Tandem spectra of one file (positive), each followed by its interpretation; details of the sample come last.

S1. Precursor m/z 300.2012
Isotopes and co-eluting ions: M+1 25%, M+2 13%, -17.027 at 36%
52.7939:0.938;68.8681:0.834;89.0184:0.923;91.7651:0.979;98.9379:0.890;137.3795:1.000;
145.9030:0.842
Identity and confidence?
The ion is C12H30NO7+. A better scan would help confirm this. Much of the strong signal is not assigned to this ion. RT = 5.4 min CE 50.

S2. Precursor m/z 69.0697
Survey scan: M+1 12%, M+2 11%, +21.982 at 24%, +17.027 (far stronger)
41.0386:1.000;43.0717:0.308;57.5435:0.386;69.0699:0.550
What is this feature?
Ion formula probably C5H9+. Possibly formed in the source. RT = 5.4 min CE 50.
Assigned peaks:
41.0386: C3H5+
69.0699: C5H9+ (precursor)

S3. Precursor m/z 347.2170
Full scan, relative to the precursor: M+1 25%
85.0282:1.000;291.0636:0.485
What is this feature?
The ion is C16H31N2O6+. A better scan would help confirm this. RT = 5.4 min CE 50.
Assigned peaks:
85.0282: C4H5O2+

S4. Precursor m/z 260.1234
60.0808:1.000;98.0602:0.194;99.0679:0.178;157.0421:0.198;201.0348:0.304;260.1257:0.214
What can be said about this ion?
By mass alone: 98.0602 C5H8NO+, 60.0808 C3H10N+. The spectrum may be mixed. RT = 5.4 min CE 50.

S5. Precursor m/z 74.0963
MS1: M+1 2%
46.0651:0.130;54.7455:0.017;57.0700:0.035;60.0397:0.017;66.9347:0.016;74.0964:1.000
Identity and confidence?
The ion is C4H12N+. RT = 5.4 min CE 50.
Assigned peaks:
46.0651: C2H8N+
57.0700: C4H9+
74.0964: C4H12N+ (precursor)

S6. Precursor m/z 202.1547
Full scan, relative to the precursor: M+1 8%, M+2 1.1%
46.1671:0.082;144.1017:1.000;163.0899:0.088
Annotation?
The ion is C9H20N3O2+. A better scan would help confirm this. RT = 5.4 min CE 50.
Assigned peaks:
144.1017: C7H14NO2+

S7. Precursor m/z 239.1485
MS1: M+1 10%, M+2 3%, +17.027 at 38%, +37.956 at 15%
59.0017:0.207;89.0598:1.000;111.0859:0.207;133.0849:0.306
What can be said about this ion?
[M+H]+ of C10H22O6; best candidate, uncertain: pentaethylene glycol, OCCOCCOCCOCCOCCO. RT = 5.4 min CE 50.
Chance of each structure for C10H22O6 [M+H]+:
pentaethylene glycol, OCCOCCOCCOCCOCCO, p=0.65
other, p=0.35
Assigned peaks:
89.0598: C4H9O2+
133.0849: C6H13O3+

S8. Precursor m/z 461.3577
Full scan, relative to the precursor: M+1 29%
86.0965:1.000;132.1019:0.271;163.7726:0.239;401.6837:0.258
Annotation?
Ion formula probably C24H49N2O6+. Likely class: Carboxylic acids and derivatives. RT = 5.4 min CE 50.
Assigned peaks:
86.0965: C5H12N+
132.1019: C6H14NO2+

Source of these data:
Acquired on: Thermo Orbitrap Exploris 240
Run type: pooled QC
Sample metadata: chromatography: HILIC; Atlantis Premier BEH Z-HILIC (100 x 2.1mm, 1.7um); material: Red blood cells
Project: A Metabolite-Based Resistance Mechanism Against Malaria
